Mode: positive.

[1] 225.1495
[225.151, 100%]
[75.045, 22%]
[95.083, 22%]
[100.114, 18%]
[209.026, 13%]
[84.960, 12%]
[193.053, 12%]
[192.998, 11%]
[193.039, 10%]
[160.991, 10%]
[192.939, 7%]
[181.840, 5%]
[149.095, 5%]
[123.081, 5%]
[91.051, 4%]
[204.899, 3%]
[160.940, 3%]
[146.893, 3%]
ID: Ion formula probably C13H21O3+. Observed at 810 s.

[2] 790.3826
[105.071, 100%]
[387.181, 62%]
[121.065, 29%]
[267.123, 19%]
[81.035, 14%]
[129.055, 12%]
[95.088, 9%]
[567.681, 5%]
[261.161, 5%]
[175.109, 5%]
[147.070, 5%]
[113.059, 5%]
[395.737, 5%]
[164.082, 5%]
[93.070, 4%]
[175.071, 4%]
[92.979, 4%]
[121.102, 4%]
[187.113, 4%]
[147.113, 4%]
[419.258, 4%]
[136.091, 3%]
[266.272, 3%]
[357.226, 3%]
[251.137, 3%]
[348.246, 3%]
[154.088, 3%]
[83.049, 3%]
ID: Unknown. Observed at 802 s.

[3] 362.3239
[362.328, 100%] C20H44NO4+ (precursor)
[300.290, 26%] C18H38NO2+ loss of C2H6O2
[256.264, 12%] C16H34NO+ loss of C4H10O3
[282.262, 3%]
[344.298, 2%]
[326.286, 2%]
[88.078, 2%]
[318.301, 1%] C18H40NO3+ loss of C2H4O
[70.066, 1%] C4H8N+
[58.065, 1%] C3H8N+
[301.289, 1%]
[57.069, 1%]
[158.100, 1%]
[146.115, 1%]
ID: C20H44NO4+; most likely C20H43NO4 as [M+H]+. No structure assigned. Likely class: Organonitrogen compounds. Observed at 827 s.
Candidates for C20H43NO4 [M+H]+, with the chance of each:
CCCCCCCCCCCCN(CCOCCO)CCOCCO: 36%
not listed: 64%

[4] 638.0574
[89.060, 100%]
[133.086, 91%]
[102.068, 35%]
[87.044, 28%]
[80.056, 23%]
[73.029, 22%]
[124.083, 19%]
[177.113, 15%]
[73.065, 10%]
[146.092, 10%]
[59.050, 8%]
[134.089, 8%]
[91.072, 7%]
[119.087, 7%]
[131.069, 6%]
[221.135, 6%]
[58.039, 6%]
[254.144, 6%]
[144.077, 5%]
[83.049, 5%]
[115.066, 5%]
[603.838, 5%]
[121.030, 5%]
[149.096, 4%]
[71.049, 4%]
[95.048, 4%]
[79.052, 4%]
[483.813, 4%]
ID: No confident match or formula. Observed at 775 s.

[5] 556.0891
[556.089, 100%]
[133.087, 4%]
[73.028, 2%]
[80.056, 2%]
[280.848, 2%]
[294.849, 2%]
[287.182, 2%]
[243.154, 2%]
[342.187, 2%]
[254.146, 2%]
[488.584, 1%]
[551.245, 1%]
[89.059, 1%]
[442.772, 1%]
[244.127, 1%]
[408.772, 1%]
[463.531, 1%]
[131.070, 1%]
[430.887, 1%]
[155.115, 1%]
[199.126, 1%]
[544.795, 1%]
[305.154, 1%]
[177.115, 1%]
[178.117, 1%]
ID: Unassigned. Observed at 787 s.

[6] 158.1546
[57.071, 100%] C4H9+ loss of C5H11NO
[158.153, 42%] C9H20NO+ (precursor)
[71.088, 33%]
[96.959, 17%]
[102.092, 9%] C5H12NO+ loss of C4H8
[125.024, 7%]
[100.991, 5%]
[88.968, 3%]
ID: Composition C9H20NO+; not identified further. This scan alone may not settle the call. Observed at 831 s.

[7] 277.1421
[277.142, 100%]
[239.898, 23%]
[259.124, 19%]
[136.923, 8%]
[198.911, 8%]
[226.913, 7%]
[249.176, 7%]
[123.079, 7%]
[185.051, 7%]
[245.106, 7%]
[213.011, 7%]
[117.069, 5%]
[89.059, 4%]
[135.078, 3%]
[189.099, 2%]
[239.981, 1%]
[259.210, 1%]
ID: Composition C14H22NaO4+; not identified further. Another ion of the same compound would help confirm this. Observed at 782 s.

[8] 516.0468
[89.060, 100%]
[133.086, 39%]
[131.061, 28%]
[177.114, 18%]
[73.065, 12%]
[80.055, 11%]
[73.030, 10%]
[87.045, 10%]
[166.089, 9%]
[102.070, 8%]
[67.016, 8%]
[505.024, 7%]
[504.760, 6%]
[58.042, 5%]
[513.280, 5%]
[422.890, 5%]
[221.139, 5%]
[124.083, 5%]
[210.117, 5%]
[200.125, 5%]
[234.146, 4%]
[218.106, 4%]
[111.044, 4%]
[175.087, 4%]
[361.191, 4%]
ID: Unknown. Observed at 774 s.

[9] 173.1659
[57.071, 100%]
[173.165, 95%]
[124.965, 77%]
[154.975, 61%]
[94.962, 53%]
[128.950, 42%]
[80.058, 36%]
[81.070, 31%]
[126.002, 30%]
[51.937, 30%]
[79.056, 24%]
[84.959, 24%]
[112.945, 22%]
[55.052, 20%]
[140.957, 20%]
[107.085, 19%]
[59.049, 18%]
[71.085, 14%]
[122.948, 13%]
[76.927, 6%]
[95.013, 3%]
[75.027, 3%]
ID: Ion formula probably C9H21N2O+. This scan alone may not settle the call. Some main peaks are unassigned, so the spectrum may be mixed. Observed at 811 s.

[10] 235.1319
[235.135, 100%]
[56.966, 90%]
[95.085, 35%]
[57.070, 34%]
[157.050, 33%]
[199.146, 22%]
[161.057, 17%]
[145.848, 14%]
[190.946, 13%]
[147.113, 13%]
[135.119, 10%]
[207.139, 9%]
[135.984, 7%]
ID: Not annotated. Observed at 812 s.

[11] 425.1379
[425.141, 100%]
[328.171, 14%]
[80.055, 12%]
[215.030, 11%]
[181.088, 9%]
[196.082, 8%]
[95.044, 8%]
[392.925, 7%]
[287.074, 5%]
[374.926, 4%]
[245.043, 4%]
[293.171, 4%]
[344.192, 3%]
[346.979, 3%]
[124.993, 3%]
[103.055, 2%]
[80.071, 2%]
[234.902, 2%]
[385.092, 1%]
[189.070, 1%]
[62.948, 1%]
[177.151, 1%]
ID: Ion formula probably C22H26KO6+. Another ion of the same compound would help confirm this. Observed at 800 s.

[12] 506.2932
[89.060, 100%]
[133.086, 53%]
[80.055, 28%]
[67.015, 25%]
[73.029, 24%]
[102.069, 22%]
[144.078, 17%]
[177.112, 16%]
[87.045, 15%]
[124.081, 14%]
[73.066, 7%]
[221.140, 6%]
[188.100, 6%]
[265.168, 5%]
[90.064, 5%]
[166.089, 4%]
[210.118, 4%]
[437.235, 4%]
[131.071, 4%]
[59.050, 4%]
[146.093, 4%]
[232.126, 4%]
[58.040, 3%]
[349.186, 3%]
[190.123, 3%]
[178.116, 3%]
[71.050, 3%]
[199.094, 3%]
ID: No confident match or formula. Observed at 771 s.

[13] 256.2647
[256.265, 100%] C16H34NO+ (precursor)
[88.075, 17%] C4H10NO+ loss of C12H24
[70.064, 10%] C4H8N+ loss of C12H26O
[102.091, 10%] C5H12NO+ loss of C11H22
[57.070, 8%] C4H9+ loss of C12H25NO
[71.085, 6%] C5H11+ loss of C11H23NO
[66.955, 3%]
[207.087, 2%]
[170.935, 2%]
[169.082, 2%]
[205.917, 1%]
[84.956, 1%]
[152.023, 1%]
[220.954, 1%]
[88.101, 1%]
[122.940, 1%]
[92.991, 1%]
ID: [M+H]+ of C16H33NO; a weak lead is 4-Dodecylmorpholine, CCCCCCCCCCCCN1CCOCC1 or something close to it. Observed at 824 s.
Candidates, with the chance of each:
4-Dodecylmorpholine, CCCCCCCCCCCCN1CCOCC1 as [M+H]+: 57%
Lauryldiethanolamine, CCCCCCCCCCCCN(CCO)CCO as [M+H-H2O]+: 13%
not listed: 30%

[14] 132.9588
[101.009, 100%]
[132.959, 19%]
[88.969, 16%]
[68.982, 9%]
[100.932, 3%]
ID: Likely inorganic or metal-containing ion. This scan alone may not settle the call. Observed at 806 s.

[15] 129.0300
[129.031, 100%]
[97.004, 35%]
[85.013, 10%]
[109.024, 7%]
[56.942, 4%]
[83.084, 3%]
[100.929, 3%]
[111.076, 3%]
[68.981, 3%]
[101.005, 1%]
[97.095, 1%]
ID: Losses from the precursor: HF to 109.024, CH4O to 97.004. Tentative formulas, best first: C4H5N2O3+ 0.08. Observed at 828 s.

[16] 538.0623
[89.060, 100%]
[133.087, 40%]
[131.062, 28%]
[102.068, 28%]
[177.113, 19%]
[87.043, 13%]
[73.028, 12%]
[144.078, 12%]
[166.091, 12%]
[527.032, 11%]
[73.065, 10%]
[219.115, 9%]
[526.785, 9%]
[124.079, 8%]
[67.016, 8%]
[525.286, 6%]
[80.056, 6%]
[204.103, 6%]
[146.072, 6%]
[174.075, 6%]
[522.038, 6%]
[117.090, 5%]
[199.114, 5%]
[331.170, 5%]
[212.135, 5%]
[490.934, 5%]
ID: Unassigned. Observed at 780 s.

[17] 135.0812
[135.081, 100%] C9H11O+ (precursor)
[91.055, 38%] C7H7+ loss of C2H4O
[70.981, 24%]
[105.071, 14%] C8H9+ loss of CH2O
[58.942, 11%]
[79.054, 10%] C6H7+ loss of C3H4O
[107.085, 9%] C8H11+ loss of CO
[84.960, 7%]
[116.931, 7%]
[105.010, 7%]
[73.043, 6%]
[86.936, 6%]
[119.051, 4%] C8H7O+ loss of CH4
[88.952, 4%]
[117.055, 3%]
[103.005, 3%]
[59.014, 3%]
[118.920, 2%]
[58.959, 2%]
[57.935, 2%]
[126.971, 1%]
[59.059, 1%]
ID: C9H11O+; most likely C9H10O as [M+H]+. No structure assigned. Observed at 803 s.

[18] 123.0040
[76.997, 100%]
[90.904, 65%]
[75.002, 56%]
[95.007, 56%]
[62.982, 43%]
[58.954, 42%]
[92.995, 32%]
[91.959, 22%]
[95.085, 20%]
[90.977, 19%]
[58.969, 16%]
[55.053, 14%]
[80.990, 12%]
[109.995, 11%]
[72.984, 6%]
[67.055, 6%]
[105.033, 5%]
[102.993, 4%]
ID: Likely inorganic or metal-containing ion. This scan alone may not settle the call. Observed at 809 s.

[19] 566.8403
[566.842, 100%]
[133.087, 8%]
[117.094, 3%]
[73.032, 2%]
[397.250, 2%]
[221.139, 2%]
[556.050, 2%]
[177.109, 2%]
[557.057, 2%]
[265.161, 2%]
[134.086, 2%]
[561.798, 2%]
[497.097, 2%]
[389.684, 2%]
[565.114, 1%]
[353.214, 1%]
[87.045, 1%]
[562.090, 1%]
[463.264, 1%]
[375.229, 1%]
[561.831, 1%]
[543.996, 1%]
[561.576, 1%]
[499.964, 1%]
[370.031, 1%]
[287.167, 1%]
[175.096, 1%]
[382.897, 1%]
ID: Unassigned. Observed at 789 s.

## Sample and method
Sample origin: Mus musculus
MS platform: 6545 Q-TOF LC/MS
Study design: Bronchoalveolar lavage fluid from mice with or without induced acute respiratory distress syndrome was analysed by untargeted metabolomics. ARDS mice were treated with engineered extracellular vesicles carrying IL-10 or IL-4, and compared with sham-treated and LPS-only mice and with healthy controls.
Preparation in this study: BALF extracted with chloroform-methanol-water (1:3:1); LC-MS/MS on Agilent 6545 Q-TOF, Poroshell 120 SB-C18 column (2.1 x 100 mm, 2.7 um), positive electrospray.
Latitude and longitude as deposited: 40.00 N, 83.02 W
Extract: chloroform-methanol-water (1:3:1)
Health: ARDS (acute respiratory distress syndrome)
Material: bronchoalveolar lavage fluid
Treatment: IL-4 engineered extracellular vesicles
Project: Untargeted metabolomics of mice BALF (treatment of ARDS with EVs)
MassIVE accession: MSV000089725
